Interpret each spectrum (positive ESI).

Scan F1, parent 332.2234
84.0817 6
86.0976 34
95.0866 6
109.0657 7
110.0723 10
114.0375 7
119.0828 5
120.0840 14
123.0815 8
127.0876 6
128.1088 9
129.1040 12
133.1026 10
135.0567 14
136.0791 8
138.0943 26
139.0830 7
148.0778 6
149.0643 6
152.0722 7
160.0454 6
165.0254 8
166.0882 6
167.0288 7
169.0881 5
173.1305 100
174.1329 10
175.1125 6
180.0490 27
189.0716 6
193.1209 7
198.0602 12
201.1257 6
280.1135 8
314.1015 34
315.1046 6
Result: Ion formula probably C20H30NO3+. Some main peaks are unassigned, so the spectrum may be mixed. RT = 213 s

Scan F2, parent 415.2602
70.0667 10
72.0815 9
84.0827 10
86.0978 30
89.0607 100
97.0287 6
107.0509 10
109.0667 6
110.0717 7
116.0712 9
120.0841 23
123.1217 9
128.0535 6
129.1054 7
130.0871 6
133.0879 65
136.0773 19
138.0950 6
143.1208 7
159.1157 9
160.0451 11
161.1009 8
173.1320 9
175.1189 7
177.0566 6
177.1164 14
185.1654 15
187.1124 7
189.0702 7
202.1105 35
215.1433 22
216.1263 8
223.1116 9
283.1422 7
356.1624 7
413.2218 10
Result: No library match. No formula scored well. Small ions: 130.0871 C6H12NO2+, 116.0712 C5H10NO2+, 89.0607 C4H9O2+, 86.0978 C5H12N+, 72.0815 C4H10N+. Commonly read as 89.0607 (polyethylene glycol unit), 86.0978 (leucine or isoleucine immonium), though other structures fit. RT = 214 s

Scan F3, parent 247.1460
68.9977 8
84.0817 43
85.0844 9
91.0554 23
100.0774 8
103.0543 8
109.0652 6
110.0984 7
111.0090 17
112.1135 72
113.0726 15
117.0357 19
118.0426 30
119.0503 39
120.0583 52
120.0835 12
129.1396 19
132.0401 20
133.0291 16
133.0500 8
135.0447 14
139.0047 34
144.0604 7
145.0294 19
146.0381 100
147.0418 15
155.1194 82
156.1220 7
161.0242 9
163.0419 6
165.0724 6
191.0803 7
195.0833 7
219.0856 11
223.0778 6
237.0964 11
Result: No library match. No formula scored well. Small ions: 155.1194 C8H15N2O+, 112.1135 C7H14N+, 103.0543 C8H7+, 91.0554 C7H7+, 84.0817 C5H10N+. Commonly read as 91.0554 (benzyl or tropylium), 84.0817 (lysine or pipecolate immonium), though other structures fit. RT = 214 s

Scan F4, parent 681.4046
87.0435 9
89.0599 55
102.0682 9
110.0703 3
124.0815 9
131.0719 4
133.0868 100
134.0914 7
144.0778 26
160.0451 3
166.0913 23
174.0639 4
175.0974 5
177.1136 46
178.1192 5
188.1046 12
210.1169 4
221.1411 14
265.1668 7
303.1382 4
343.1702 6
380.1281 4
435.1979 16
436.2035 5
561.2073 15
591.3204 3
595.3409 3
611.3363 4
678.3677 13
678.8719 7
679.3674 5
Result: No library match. No formula scored well. Small ions: 89.0599 C4H9O2+, 87.0435 C4H7O2+. Commonly read as 89.0599 (polyethylene glycol unit), though other structures fit. RT = 270 s

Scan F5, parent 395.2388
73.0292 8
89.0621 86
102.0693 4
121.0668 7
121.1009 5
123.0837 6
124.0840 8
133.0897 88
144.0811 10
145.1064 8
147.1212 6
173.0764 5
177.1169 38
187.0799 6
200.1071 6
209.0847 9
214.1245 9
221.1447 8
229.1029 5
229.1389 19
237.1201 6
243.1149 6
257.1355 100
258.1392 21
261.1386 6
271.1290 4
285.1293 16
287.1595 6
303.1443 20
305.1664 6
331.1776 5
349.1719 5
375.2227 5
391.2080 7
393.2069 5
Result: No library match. No formula scored well. Small ions: 144.0811 C10H10N+, 73.0292 C3H5O2+. RT = 246 s

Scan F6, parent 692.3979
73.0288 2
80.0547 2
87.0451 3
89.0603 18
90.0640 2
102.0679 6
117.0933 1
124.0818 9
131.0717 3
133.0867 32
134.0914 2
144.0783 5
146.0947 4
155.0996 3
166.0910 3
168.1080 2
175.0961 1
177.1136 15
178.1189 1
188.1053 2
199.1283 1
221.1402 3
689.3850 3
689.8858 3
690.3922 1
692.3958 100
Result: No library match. No formula scored well. Small ions: 89.0603 C4H9O2+, 87.0451 C4H7O2+, 73.0288 C3H5O2+. Commonly read as 89.0603 (polyethylene glycol unit), though other structures fit. RT = 271 s

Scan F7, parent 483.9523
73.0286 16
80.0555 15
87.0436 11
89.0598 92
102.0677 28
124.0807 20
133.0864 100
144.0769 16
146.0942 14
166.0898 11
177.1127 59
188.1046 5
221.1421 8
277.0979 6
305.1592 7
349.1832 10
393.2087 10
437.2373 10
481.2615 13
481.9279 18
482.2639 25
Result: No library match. No formula scored well. Small ions: 89.0598 C4H9O2+, 87.0436 C4H7O2+, 73.0286 C3H5O2+. Commonly read as 89.0598 (polyethylene glycol unit), though other structures fit. RT = 271 s

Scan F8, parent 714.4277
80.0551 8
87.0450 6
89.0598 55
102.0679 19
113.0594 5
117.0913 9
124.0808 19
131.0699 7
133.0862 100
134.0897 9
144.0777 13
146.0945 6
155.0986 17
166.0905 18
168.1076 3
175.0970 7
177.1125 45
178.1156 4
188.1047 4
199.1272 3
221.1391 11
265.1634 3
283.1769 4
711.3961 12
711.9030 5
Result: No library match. No formula scored well. Small ions: 89.0598 C4H9O2+, 87.0450 C4H7O2+. Commonly read as 89.0598 (polyethylene glycol unit), though other structures fit. RT = 272 s

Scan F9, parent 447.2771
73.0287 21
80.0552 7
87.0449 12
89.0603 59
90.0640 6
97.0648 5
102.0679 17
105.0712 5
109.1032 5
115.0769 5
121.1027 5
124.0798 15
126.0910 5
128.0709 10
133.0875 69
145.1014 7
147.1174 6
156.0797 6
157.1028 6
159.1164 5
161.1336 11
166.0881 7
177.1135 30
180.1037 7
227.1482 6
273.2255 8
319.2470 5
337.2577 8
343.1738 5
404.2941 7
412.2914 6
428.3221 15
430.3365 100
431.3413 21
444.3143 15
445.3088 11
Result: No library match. No formula scored well. Small ions: 161.1336 C12H17+, 147.1174 C11H15+, 145.1014 C11H13+, 105.0712 C8H9+, 89.0603 C4H9O2+, 87.0449 C4H7O2+, 73.0287 C3H5O2+. Commonly read as 89.0603 (polyethylene glycol unit), though other structures fit. RT = 270 s

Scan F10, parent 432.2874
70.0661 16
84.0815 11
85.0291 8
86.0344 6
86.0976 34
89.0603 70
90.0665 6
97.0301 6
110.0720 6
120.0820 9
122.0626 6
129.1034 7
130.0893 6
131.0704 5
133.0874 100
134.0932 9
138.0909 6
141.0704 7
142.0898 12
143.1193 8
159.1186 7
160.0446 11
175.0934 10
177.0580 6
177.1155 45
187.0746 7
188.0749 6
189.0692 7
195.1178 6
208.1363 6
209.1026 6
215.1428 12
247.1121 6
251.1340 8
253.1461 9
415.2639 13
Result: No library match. No formula scored well. Small ions: 143.1193 C7H15N2O+, 141.0704 C11H9+, 129.1034 C6H13N2O+, 120.0820 C8H10N+, 89.0603 C4H9O2+, 86.0976 C5H12N+, 85.0291 C4H5O2+, 84.0815 C5H10N+, 70.0661 C4H8N+. Commonly read as 89.0603 (polyethylene glycol unit), 86.0976 (leucine or isoleucine immonium), 70.0661 (proline immonium), though other structures fit. RT = 214 s

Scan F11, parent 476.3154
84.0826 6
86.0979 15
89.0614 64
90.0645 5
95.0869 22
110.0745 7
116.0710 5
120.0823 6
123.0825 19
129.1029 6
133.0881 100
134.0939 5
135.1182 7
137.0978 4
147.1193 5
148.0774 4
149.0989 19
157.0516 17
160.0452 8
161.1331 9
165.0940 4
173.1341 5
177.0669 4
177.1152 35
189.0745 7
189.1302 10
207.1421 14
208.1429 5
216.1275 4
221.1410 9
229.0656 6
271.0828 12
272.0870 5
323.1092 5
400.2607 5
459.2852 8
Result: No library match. No formula scored well. Small ions: 161.1331 C12H17+, 135.1182 C10H15+, 95.0869 C7H11+. RT = 221 s

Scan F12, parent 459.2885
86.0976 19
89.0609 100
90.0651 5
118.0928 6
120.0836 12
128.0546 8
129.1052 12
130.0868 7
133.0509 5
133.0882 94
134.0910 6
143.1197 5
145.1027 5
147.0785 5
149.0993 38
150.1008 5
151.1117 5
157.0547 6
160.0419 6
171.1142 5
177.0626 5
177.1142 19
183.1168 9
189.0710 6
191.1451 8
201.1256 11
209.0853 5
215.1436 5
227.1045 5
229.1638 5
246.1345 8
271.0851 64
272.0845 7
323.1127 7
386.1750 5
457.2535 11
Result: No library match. No formula scored well. Small ions: 89.0609 C4H9O2+, 86.0976 C5H12N+. Commonly read as 89.0609 (polyethylene glycol unit), 86.0976 (leucine or isoleucine immonium), though other structures fit. RT = 220 s

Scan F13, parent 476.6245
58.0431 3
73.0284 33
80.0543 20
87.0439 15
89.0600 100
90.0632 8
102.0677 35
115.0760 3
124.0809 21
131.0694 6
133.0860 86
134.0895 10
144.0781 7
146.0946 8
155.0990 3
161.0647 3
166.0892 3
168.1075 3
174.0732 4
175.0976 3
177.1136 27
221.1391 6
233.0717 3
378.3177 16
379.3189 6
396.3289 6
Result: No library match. No formula scored well. Small ions: 89.0600 C4H9O2+, 87.0439 C4H7O2+, 73.0284 C3H5O2+. Commonly read as 89.0600 (polyethylene glycol unit), though other structures fit. RT = 271 s

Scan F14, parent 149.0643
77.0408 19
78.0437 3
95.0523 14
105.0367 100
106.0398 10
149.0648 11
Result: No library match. Candidate ion formulas, none certain: C6H13O2S+ 0.29. RT = 252 s

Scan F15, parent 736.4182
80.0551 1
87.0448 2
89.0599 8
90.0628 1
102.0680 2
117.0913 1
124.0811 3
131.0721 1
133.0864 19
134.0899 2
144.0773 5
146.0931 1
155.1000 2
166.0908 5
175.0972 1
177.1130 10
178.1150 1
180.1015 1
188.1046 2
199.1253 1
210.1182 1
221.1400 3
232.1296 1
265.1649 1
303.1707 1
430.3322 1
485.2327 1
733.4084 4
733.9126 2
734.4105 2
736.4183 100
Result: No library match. No formula scored well. Small ions: 89.0599 C4H9O2+, 87.0448 C4H7O2+. Commonly read as 89.0599 (polyethylene glycol unit), though other structures fit. RT = 272 s

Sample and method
Organism or sample type: Homo sapiens
MS platform: maXis
Study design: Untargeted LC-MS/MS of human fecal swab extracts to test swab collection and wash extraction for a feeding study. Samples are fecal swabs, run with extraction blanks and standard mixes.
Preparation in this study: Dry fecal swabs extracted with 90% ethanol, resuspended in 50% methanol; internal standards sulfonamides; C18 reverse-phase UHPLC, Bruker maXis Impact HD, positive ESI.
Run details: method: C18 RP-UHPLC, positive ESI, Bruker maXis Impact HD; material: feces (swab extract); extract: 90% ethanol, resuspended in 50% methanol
Data set: feeding study
